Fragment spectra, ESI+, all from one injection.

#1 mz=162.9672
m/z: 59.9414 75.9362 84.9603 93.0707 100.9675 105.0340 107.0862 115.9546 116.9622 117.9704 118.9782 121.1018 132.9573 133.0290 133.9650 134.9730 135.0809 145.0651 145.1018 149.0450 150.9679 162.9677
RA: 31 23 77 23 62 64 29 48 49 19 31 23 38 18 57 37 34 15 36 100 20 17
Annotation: Likely inorganic or metal-containing ion.

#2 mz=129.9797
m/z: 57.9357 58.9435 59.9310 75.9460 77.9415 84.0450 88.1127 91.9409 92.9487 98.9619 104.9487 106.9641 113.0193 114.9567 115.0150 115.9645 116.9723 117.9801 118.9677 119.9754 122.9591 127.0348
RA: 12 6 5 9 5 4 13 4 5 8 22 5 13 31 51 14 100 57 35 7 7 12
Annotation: Likely inorganic or metal-containing ion.

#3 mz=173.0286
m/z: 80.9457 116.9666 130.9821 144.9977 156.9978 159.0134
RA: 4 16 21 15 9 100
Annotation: Probably not a sample metabolite as such: magnesium adduct ion, MgC4H6N4ONa+.

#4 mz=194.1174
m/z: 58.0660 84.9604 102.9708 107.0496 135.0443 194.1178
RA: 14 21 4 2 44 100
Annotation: Tentatively (4-carboxyphenyl)methyl-trimethylazanium, C[N+](C)(C)Cc1ccc(C(=O)O)cc1 (C11H16NO2, [M]+).
Peaks: 58.0660: C3H8N+ | 107.0496: C7H7O+ | 135.0443: C8H7O2+ | 194.1178: C11H16NO2+ (precursor)
Ranked candidates for C11H16NO2 [M]+: (4-carboxyphenyl)methyl-trimethylazanium, C[N+](C)(C)Cc1ccc(C(=O)O)cc1 0.53 | (3-carboxyphenyl)methyl-trimethylazanium, C[N+](C)(C)Cc1cccc(C(=O)O)c1 0.05 | something else 0.42

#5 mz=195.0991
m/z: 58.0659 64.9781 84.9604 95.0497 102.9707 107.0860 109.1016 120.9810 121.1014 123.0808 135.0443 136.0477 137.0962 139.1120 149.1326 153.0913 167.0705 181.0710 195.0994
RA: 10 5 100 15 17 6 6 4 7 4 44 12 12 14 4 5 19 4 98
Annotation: Tentative composition C9H16NaO3+. The call may need more than this one scan.

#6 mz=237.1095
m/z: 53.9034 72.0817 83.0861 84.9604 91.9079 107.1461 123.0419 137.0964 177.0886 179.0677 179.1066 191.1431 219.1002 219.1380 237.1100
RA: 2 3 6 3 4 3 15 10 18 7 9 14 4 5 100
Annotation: Neutral losses: H2O to 219.1002, C2H4O2 to 177.0886. Low-mass fragments fit 83.0861 C6H11+, 72.0817 C4H10N+. Formula: undetermined. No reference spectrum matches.

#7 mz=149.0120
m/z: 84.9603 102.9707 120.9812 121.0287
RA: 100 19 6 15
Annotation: Neutral losses: C2H6O to 102.9707. Formula: undetermined. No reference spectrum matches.

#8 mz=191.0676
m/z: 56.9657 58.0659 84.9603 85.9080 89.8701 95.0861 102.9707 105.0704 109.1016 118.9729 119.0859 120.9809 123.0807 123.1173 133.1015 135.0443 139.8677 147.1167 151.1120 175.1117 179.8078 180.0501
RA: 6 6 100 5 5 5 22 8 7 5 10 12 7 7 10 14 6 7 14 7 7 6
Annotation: Tentative composition C9H12NaO3+. Another ion of the same compound would help confirm this. Much of the strong signal is not assigned to this ion.

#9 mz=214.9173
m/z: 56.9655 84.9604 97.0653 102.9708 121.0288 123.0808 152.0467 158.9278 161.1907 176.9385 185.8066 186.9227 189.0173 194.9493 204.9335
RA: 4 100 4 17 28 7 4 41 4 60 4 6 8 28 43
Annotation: Likely inorganic or metal-containing ion.

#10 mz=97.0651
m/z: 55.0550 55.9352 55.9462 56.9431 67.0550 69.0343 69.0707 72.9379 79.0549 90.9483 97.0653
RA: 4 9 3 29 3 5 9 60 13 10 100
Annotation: Tentative composition C6H9O+. The call may need more than this one scan.

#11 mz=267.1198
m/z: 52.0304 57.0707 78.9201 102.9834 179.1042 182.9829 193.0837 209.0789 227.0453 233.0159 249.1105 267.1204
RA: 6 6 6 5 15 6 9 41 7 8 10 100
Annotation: Neutral losses: H2O to 249.1105. Low-mass fragments fit 57.0707 C4H9+. Formula: undetermined. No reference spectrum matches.

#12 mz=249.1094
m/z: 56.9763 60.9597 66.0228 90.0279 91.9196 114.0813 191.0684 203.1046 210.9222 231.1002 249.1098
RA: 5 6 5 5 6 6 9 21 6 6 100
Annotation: Neutral losses: H2O to 231.1002, CH2O2 to 203.1046. Formula: undetermined. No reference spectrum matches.

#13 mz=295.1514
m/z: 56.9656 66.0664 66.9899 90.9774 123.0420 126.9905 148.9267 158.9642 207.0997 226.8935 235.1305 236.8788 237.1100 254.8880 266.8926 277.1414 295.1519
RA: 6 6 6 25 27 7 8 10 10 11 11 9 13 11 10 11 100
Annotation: Neutral losses: H2O to 277.1414, C2H4O2 to 235.1305. Formula: undetermined. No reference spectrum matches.

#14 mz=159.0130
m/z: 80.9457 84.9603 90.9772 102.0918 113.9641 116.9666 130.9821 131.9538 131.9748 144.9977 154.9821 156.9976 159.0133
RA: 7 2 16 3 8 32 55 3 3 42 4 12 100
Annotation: Likely inorganic or metal-containing ion.

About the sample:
Acquired on: Q Exactive
Preparation in this study: Chemical standards in 96-well plate, positive mode MS/MS on a Q Exactive.
Sample: method: positive mode, Q Exactive; run type: standard
Project: MSMS-Chooser - GNPS00003
Keywords: GNPS, Chemical Standards, MSMS-Chooser
